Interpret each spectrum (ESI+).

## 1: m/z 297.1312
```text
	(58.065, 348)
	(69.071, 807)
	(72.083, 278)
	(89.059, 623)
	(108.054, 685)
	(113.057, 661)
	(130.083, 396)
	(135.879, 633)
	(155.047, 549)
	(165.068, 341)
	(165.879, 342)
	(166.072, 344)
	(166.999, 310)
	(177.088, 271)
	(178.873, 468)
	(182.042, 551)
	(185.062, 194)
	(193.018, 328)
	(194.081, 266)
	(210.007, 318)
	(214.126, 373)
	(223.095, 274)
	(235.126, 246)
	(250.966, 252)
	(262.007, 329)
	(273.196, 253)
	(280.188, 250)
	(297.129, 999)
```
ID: Small ions: 89.059 C4H9O2+, 69.071 C5H9+, 58.065 C3H8N+. Possible markers: 89.059 (polyethylene glycol unit). Formula: undetermined. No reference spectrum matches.

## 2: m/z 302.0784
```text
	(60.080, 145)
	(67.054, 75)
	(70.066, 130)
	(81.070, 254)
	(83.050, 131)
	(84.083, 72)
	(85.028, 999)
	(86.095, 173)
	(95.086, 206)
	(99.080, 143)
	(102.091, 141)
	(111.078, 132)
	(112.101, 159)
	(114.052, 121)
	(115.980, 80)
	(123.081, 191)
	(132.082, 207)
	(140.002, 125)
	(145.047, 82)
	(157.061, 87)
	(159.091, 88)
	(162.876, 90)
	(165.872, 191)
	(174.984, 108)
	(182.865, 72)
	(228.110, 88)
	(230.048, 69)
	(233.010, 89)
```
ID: Small ions: 159.091 C10H11N2+, 157.061 C6H9N2O3+, 123.081 C8H11O+, 99.080 C6H11O+, 95.086 C7H11+, 85.028 C4H5O2+, 81.070 C6H9+, 67.054 C5H7+. Possible markers: 85.028 (the acylcarnitine marker). Formula: undetermined. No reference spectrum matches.

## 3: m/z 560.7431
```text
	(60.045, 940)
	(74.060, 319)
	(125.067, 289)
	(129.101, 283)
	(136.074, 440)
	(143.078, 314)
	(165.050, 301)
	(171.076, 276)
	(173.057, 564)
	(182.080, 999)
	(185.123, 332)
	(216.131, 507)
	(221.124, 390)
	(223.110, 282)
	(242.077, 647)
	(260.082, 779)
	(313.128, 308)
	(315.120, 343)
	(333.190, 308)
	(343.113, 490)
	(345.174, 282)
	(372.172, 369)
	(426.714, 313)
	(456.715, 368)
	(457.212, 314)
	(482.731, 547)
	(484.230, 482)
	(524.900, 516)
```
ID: Small ions: 171.076 C7H11N2O3+, 74.060 C3H8NO+, 60.045 C2H6NO+. Formula: undetermined. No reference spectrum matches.

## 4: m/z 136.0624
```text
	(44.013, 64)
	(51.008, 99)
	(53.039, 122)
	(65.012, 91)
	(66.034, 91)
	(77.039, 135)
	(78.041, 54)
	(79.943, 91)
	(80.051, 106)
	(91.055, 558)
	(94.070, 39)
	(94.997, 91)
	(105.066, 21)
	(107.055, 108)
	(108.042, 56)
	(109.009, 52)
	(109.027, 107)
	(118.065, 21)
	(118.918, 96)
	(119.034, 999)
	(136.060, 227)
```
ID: Small ions: 77.039 C6H5+, 66.034 C4H4N+. Formula: undetermined. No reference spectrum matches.

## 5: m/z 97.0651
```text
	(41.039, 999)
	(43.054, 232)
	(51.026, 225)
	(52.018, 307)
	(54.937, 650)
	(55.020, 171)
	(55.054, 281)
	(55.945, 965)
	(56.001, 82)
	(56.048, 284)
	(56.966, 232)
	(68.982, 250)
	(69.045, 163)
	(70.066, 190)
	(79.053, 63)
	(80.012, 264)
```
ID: Losses from the precursor: C2H2O to 55.054, C3H6 to 55.020. Small ions: 69.045 C3H5N2+, 55.054 C4H7+, 52.018 C3H2N+, 43.054 C3H7+. Formula: undetermined. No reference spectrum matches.

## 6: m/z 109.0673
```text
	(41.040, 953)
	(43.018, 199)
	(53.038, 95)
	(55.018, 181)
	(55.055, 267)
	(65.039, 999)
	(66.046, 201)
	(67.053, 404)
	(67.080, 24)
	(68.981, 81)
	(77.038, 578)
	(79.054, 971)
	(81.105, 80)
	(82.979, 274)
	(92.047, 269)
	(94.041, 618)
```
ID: Small ions: 65.039 C5H5+. Formula: undetermined. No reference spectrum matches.

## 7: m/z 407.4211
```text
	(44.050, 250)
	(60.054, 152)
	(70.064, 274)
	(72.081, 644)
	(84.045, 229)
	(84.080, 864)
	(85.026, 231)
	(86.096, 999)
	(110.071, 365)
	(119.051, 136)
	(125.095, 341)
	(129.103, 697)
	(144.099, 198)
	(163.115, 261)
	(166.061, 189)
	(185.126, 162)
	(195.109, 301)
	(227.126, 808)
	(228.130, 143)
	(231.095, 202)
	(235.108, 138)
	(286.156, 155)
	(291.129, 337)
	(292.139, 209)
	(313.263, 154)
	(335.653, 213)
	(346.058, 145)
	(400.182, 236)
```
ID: Small ions: 129.103 C6H13N2O+, 110.071 C5H8N3+, 86.096 C5H12N+, 84.080 C5H10N+, 84.045 C4H6NO+, 72.081 C4H10N+, 70.064 C4H8N+. Possible markers: 110.071 (histidine immonium), 86.096 (leucine or isoleucine immonium), 84.080 (lysine or pipecolate immonium). Formula: undetermined. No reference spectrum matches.

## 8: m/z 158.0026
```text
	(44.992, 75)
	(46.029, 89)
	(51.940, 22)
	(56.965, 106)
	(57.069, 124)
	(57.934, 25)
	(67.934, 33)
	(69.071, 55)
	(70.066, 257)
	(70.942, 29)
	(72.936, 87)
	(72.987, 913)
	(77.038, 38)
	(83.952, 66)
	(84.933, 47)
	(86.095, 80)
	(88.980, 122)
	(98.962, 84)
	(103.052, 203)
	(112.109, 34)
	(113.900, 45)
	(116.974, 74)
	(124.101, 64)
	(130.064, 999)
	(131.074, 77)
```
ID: Formula: undetermined. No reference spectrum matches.

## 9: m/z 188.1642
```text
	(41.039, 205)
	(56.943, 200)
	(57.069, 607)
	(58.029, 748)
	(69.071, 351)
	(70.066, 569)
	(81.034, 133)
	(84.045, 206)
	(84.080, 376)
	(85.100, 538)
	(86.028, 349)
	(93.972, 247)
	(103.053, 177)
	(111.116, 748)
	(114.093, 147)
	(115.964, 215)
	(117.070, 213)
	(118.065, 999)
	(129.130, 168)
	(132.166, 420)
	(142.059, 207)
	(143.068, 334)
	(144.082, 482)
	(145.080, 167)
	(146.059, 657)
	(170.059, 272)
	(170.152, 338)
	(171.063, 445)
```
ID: Composition C10H22NO2+; not identified further. Some main peaks are unassigned, so the spectrum may be mixed.

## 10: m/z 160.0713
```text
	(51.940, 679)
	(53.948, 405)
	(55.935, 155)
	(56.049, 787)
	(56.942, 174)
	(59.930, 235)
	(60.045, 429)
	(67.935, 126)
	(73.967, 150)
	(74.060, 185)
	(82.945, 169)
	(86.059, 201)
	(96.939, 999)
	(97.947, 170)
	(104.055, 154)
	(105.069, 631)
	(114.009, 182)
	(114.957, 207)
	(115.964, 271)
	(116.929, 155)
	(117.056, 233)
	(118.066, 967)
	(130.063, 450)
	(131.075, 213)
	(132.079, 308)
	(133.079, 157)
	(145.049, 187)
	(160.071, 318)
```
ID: Small ions: 74.060 C3H8NO+, 60.045 C2H6NO+, 56.049 C3H6N+. Formula: undetermined. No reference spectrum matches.

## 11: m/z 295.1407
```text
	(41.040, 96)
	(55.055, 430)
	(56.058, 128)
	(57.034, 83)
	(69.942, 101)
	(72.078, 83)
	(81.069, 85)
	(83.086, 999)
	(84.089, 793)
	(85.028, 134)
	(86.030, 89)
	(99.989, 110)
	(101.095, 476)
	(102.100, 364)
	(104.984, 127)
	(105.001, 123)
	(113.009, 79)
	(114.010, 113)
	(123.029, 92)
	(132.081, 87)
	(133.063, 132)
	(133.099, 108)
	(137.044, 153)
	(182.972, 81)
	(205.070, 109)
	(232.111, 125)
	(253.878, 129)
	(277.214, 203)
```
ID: Small ions: 132.081 C9H10N+, 85.028 C4H5O2+, 83.086 C6H11+, 57.034 C3H5O+. Formula: undetermined. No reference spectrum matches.

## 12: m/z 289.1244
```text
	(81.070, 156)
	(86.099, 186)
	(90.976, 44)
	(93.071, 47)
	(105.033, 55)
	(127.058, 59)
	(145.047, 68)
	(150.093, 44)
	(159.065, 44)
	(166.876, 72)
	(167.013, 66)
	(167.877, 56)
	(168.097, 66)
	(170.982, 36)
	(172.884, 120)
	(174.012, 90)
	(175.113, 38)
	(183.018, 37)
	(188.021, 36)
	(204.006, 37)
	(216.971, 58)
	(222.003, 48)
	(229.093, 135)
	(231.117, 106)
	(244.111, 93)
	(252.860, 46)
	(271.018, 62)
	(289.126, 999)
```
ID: Small ions: 93.071 C7H9+, 81.070 C6H9+. Formula: undetermined. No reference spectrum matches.

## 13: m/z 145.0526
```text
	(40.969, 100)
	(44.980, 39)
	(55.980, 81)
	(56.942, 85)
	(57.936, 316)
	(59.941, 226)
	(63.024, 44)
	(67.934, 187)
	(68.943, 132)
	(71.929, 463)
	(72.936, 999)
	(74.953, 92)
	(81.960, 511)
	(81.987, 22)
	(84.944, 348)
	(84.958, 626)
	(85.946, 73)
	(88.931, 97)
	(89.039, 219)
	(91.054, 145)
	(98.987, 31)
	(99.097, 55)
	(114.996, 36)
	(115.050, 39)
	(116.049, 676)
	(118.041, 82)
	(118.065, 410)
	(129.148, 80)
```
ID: Small ions: 116.049 C8H6N+, 91.054 C7H7+. Formula: undetermined. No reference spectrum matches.

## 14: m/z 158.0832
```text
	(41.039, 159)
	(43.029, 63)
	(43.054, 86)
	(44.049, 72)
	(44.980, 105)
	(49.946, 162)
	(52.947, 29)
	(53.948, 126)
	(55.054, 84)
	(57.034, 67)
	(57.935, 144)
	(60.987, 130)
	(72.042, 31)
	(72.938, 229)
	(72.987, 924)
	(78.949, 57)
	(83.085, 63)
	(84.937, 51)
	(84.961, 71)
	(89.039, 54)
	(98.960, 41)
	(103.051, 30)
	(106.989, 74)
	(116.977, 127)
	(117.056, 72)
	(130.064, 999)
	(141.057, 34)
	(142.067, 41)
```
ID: Small ions: 89.039 C7H5+, 41.039 C3H5+. Formula: undetermined. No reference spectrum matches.

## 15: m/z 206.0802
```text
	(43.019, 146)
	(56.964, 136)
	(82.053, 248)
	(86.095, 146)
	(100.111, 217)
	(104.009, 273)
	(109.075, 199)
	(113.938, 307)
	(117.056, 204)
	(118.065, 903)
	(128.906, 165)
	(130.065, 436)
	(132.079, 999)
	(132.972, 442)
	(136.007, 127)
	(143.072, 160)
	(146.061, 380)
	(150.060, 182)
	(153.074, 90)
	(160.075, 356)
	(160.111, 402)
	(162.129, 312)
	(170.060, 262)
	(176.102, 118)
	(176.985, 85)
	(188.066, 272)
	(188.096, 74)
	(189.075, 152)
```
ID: Composition C11H12NO3+; not identified further.

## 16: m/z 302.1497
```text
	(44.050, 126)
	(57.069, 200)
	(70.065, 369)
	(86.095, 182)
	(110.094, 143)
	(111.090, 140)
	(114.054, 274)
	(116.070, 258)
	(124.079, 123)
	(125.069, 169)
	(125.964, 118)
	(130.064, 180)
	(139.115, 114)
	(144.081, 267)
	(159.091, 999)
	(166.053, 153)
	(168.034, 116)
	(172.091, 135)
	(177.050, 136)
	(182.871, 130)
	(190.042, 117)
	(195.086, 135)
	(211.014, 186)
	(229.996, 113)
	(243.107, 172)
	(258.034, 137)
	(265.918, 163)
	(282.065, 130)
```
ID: Tentatively trp-pro, NC(Cc1c[nH]c2ccccc12)C(=O)N1CCCC1C(=O)O or a related isomer (C16H19N3O3, [M+H]+).

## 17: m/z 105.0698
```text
	(43.985, 59)
	(46.988, 72)
	(51.024, 999) = C4H3+
	(58.994, 44)
	(60.957, 68)
	(60.987, 117)
	(61.998, 51)
	(62.981, 87)
	(76.932, 23)
	(76.997, 69)
	(77.039, 800) = C6H5+
	(79.055, 82)
	(103.054, 53)
	(105.070, 24) = precursor
```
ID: Ion formula probably C8H9+. This spectrum alone may not be enough to confirm it.

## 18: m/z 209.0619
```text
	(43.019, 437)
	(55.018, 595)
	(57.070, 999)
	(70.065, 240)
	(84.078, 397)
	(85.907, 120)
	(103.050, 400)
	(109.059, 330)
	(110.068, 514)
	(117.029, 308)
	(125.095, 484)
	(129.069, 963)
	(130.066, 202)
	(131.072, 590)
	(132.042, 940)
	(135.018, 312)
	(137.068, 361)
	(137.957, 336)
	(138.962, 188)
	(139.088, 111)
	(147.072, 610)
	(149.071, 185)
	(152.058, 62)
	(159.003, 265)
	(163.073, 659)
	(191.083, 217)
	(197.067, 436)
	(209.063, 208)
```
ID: Small ions: 129.069 C10H9+, 57.070 C4H9+, 55.018 C3H3O+. Formula: undetermined. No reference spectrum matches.

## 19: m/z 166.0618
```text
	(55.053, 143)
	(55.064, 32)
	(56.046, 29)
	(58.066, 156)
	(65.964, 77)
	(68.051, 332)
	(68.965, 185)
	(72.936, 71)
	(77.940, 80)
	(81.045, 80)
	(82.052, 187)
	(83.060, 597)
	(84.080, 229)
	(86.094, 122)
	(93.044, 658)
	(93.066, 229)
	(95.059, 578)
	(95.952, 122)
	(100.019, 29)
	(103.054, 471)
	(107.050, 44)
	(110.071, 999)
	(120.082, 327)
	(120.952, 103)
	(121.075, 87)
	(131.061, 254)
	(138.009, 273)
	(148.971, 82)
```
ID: Small ions: 110.071 C5H8N3+, 103.054 C8H7+, 95.059 C5H7N2+, 93.044 C5H5N2+, 84.080 C5H10N+, 83.060 C4H7N2+, 81.045 C4H5N2+. Possible markers: 110.071 (histidine immonium), 84.080 (lysine or pipecolate immonium). Formula: undetermined. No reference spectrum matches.

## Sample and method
Species: Homo sapiens
Acquired on: 6545 Q-TOF LC/MS
Dataset: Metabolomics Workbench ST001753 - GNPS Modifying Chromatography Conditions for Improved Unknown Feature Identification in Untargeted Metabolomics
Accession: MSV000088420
